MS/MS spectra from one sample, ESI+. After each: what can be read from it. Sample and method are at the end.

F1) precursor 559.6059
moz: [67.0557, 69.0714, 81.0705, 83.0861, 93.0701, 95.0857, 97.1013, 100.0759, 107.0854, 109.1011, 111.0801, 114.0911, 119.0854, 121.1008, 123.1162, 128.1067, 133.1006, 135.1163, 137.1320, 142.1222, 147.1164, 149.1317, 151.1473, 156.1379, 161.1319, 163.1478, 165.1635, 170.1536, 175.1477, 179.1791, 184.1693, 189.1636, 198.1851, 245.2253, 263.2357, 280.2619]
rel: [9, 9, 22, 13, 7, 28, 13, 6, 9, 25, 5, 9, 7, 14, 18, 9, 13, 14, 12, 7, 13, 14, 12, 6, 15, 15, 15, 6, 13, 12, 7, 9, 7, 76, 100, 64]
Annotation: Fragments with one fitting formula: 109.1011 C8H13+, 97.1013 C7H13+, 95.0857 C7H11+, 83.0861 C6H11+, 81.0705 C6H9+. Elutes at 511 s.

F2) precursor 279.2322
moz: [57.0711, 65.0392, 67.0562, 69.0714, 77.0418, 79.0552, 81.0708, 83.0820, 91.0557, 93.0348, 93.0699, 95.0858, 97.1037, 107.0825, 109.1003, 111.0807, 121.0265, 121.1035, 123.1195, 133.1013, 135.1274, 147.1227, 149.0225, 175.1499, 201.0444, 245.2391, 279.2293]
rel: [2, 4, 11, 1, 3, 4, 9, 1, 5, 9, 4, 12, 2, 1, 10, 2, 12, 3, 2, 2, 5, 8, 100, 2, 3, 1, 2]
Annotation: Fragments with one fitting formula: 95.0858 C7H11+, 93.0348 C6H5O+, 81.0708 C6H9+. Elutes at 510 s.

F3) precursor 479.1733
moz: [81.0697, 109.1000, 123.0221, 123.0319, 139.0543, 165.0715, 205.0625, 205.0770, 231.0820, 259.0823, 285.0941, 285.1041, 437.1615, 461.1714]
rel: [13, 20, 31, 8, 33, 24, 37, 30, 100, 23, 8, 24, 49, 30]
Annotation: Precursor loses C2H2O to 437.1615. Fragments with one fitting formula: 81.0697 C6H9+. Elutes at 494 s.

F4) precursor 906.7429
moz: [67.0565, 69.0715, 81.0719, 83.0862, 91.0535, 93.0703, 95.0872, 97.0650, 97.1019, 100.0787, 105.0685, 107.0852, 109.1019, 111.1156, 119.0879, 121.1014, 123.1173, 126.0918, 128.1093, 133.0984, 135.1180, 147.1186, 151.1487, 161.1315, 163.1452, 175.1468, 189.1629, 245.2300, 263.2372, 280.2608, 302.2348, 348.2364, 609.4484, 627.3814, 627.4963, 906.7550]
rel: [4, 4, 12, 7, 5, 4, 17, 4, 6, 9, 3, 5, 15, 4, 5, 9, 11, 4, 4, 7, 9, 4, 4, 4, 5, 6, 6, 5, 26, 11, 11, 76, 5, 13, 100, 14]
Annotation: Fragments with one fitting formula: 135.1180 C10H15+, 123.1173 C9H15+, 121.1014 C9H13+, 109.1019 C8H13+, 83.0862 C6H11+. Elutes at 503 s.

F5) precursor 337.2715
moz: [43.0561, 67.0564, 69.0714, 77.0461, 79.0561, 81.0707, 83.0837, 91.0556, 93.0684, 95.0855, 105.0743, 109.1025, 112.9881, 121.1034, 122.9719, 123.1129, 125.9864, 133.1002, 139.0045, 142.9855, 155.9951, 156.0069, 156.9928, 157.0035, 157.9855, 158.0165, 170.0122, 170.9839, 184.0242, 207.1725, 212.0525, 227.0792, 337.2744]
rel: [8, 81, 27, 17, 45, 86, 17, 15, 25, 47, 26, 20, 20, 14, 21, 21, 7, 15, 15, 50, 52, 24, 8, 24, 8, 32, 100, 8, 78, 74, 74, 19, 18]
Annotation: Fragments with one fitting formula: 109.1025 C8H13+, 95.0855 C7H11+, 91.0556 C7H7+, 81.0707 C6H9+. Commonly read as 91.0556 (benzyl or tropylium), though other structures fit. Elutes at 505 s.

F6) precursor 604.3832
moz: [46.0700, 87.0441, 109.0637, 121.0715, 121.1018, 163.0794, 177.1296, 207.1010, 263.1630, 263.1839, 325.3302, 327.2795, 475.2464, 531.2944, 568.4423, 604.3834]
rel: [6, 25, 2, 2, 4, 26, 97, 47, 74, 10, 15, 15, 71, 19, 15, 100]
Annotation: Peaks explained: 531.2944 C30H43O8+, 263.1839 C13H27O5+, 263.1630 C16H23O3+, 207.1010 C12H15O3+, 121.1018 C9H13+, 87.0441 C4H7O2+. Best ion formula, uncertain: C34H54NO8+. Elutes at 513 s.

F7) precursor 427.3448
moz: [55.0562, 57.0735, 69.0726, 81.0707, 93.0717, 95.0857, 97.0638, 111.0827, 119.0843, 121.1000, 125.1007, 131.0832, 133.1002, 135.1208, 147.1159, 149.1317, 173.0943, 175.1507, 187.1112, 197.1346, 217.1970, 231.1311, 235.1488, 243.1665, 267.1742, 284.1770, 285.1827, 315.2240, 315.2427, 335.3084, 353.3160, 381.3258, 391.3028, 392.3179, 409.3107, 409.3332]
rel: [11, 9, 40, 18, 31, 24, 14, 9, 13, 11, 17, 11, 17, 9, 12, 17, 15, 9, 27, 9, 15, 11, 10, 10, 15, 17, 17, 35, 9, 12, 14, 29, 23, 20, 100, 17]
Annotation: Precursor loses H2O to 409.3332. Fragments with one fitting formula: 95.0857 C7H11+, 81.0707 C6H9+. Elutes at 510 s.

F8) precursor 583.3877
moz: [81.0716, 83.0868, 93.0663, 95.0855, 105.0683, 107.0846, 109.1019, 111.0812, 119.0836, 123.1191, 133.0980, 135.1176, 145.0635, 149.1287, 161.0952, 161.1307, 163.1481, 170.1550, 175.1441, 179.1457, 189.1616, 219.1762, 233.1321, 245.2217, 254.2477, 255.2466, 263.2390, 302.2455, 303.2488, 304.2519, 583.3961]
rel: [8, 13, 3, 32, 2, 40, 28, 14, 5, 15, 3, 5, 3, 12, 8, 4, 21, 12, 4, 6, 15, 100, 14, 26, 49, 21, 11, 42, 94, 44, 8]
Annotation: Fragments with one fitting formula: 163.1481 C12H19+, 135.1176 C10H15+, 109.1019 C8H13+, 95.0855 C7H11+, 83.0868 C6H11+. Elutes at 496 s.

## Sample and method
Instrument: TripleTOF 5600
Sample metadata: run type: pooled QC; method: positive mode, TripleTOF 5600
Project: Nitrogen deposition soil samples
MassIVE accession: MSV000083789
